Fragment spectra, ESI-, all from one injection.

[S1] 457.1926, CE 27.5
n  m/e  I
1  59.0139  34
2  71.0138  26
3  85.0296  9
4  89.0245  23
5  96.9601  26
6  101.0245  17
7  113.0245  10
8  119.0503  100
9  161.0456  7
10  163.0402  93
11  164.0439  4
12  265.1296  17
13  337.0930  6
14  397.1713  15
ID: Losses from the precursor: C2H4O2 to 397.1713. Best ion formula, uncertain: C18H33O13-.

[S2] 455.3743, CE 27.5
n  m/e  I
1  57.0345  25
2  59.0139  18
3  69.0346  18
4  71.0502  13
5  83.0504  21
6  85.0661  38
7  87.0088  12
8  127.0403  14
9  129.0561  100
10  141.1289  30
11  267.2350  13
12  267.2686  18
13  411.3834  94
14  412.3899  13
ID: Fragments: 129.0561 C6H9O3-, 85.0661 C5H9O-. Best ion formula, uncertain: C27H51O5-.

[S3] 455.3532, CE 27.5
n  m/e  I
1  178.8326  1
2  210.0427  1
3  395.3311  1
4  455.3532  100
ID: Ion formula C30H47O3-; adduct and structure open.

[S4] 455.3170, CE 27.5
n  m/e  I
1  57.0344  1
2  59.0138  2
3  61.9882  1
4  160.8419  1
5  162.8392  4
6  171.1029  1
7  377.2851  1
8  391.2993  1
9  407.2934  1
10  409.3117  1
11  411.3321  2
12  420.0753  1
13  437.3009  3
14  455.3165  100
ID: Losses from the precursor: CH2O2 to 409.3117. Best ion formula, uncertain: C29H43O4-.

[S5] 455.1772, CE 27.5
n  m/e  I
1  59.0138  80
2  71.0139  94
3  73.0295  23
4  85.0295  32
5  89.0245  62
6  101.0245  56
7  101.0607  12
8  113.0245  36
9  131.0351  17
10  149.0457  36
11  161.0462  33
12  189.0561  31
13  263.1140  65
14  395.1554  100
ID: Ion formula C18H31O13-; adduct and structure open.

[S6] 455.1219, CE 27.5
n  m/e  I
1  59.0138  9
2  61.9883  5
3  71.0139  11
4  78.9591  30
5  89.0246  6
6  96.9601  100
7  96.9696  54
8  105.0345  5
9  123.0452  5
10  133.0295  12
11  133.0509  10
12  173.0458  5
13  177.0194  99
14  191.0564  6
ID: Low-mass fragments fit 133.0509 C5H9O4-, 123.0452 C7H7O2-, 89.0246 C3H5O3-, 71.0139 C3H3O2-, 59.0138 C2H3O2-. Formula: undetermined. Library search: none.

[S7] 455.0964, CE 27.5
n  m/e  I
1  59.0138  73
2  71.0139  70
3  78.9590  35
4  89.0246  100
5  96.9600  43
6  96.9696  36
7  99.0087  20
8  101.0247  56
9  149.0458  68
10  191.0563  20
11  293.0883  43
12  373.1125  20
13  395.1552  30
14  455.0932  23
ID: Main product ions: 89.0246 C3H5O3-, 71.0139 C3H3O2-, 59.0138 C2H3O2-. Best ion formula, uncertain: C17H24ClO12-.

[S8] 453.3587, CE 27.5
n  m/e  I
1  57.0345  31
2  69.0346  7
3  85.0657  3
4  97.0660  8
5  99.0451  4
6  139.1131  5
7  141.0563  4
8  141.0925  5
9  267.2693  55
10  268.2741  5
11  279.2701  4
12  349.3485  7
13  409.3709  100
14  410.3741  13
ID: Ion C27H49O5-, likely [M-H]- of C27H50O5; structure open.

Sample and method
Organism listed for the study: Ilex latifolia
Mass spectrometer: Q Exactive
Data set: Reference metabolome of Ilex latifolia, several tissues, redundant spectra removed
